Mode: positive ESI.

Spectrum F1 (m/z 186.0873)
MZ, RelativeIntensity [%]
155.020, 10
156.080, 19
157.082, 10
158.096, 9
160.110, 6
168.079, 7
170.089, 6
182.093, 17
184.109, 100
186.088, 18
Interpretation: No formula scored well. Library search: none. Retention time: 0.3 min.

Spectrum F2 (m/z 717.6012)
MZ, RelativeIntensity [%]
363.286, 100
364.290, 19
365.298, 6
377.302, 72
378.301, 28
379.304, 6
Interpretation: Ranked ion formulas (unconfirmed): C40H81N2O8+, score 0.08. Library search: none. Retention time: 4.6 min.

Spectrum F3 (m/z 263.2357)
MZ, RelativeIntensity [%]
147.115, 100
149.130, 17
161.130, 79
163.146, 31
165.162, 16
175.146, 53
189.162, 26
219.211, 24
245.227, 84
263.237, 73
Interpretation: Low-mass fragments fit 165.162 C12H21+, 147.115 C11H15+. No formula scored well. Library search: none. Retention time: 4.6 min.

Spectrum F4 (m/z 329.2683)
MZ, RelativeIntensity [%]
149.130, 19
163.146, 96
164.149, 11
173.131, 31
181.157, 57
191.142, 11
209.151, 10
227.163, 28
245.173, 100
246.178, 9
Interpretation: C19H37O4+; most likely C19H36O4 as [M+H]+. No structure assigned. Class: Fatty Acyls. Retention time: 4.7 min.
Fragment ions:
- 245.173 C13H25O4+ (loss of C6H12)
- 227.163 C13H23O3+
- 181.157 C12H21O+
- 173.131 C13H17+
- 163.146 C12H19+
Candidates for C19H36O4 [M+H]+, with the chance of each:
- dipropan-2-yl tridecanedioate, CC(C)OC(=O)CCCCCCCCCCCC(=O)OC(C)C (in silico) 11%
- dipropan-2-yl 3-methyldodecanedioate, CC(CCCCCCCCC(=O)OC(C)C)CC(=O)OC(C)C 7%
- none of these 82%

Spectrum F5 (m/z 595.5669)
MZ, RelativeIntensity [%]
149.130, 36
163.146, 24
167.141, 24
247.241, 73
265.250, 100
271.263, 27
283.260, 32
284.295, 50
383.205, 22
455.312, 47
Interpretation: Low-mass fragments fit 163.146 C12H19+. No formula scored well. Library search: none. Retention time: 4.9 min.

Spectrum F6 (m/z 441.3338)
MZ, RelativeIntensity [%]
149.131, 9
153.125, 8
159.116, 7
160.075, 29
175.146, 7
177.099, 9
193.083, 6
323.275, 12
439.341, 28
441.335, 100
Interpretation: Low-mass fragments fit 159.116 C12H15+, 149.131 C11H17+. No formula scored well. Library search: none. Retention time: 5.2 min.

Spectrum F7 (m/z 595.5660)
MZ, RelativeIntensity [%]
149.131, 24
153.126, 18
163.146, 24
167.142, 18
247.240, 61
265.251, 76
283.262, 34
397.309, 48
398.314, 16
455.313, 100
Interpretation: Ion formula C38H75O4+; adduct and structure open. Retention time: 5.3 min.
Fragment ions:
- 283.262 C18H35O2+
- 265.251 C18H33O+
- 247.240 C18H31+
- 167.142 C11H19O+
- 163.146 C12H19+
- 153.126 C10H17O+
- 149.131 C11H17+

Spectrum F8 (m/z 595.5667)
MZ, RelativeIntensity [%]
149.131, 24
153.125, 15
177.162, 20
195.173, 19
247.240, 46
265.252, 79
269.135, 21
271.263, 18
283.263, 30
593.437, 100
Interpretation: Low-mass fragments fit 149.131 C11H17+. No formula scored well. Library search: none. Retention time: 6.5 min.

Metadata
MS platform: maXis
Sample metadata: run type: standard; method: LC-MS/MS, maXis Q-ToF, positive mode; material: synthetic acyl ester mixture with fatty acid C18:0
Dataset: Synthetic mixtures of acyl esters
MassIVE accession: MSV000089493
